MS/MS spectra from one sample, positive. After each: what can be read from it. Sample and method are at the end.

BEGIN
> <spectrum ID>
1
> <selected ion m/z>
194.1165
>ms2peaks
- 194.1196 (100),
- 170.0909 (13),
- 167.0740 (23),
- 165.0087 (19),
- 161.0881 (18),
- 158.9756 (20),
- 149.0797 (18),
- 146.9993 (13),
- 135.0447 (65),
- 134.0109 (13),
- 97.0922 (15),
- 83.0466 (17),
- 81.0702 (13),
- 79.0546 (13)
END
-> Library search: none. No formula scored well. Fragments with one fitting formula: 81.0702 C6H9+, 79.0546 C6H7+. tR 302 s.

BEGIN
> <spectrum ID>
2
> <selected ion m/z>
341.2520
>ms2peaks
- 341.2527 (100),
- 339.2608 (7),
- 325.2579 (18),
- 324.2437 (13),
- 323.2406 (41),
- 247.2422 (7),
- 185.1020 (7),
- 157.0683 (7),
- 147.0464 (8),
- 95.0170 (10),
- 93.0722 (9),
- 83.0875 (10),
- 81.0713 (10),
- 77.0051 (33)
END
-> Tentative composition C20H37O2S+. tR 303 s.

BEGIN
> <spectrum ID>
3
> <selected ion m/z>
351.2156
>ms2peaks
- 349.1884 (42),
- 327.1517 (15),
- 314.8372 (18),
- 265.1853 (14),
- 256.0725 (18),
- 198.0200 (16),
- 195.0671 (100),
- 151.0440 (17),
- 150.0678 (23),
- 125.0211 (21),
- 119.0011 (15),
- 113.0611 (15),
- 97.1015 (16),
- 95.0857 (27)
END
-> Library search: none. No formula scored well. Fragments with one fitting formula: 97.1015 C7H13+, 95.0857 C7H11+. tR 305 s.

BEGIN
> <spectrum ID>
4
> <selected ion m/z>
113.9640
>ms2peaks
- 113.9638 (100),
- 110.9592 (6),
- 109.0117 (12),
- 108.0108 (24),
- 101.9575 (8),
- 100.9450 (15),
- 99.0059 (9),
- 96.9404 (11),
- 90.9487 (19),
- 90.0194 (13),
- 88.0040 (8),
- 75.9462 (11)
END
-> Reads as inorganic or metal-containing ion. This scan alone may not settle the call. (p = 0.69). tR 309 s.

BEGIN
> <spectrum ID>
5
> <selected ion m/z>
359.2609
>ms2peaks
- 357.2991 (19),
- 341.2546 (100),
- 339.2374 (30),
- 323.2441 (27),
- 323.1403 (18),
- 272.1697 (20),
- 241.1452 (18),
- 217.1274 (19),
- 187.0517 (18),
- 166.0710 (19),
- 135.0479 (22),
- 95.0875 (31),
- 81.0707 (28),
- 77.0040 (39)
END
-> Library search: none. No formula scored well. Fragments with one fitting formula: 81.0707 C6H9+. tR 312 s.

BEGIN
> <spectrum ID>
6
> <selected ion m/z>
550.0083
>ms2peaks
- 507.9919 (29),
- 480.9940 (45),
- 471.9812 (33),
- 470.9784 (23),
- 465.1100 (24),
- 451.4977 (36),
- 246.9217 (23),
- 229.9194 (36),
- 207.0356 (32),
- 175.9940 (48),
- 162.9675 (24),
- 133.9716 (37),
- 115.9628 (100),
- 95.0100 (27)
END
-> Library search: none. No formula scored well. tR 312 s.

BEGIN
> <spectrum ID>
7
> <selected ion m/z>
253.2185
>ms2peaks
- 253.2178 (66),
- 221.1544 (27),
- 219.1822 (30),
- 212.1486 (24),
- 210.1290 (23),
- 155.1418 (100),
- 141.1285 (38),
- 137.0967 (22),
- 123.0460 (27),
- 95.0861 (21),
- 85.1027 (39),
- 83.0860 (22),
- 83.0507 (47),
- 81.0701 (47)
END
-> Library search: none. No formula scored well. Fragments with one fitting formula: 141.1285 C9H17O+, 137.0967 C9H13O+, 95.0861 C7H11+, 83.0860 C6H11+. tR 315 s.

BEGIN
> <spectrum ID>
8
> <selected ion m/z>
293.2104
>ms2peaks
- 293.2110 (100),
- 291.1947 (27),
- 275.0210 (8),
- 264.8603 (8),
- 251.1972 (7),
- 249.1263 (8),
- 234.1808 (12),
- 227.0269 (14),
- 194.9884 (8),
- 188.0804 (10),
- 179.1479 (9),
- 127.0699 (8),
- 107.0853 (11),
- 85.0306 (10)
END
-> Tentative composition C16H30NaO3+. Another ion of the same compound would help confirm this. tR 315 s.

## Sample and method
Acquired on: maXis
Study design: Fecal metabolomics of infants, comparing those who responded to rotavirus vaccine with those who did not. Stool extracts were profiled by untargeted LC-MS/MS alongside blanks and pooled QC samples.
Run type: blank
Dataset: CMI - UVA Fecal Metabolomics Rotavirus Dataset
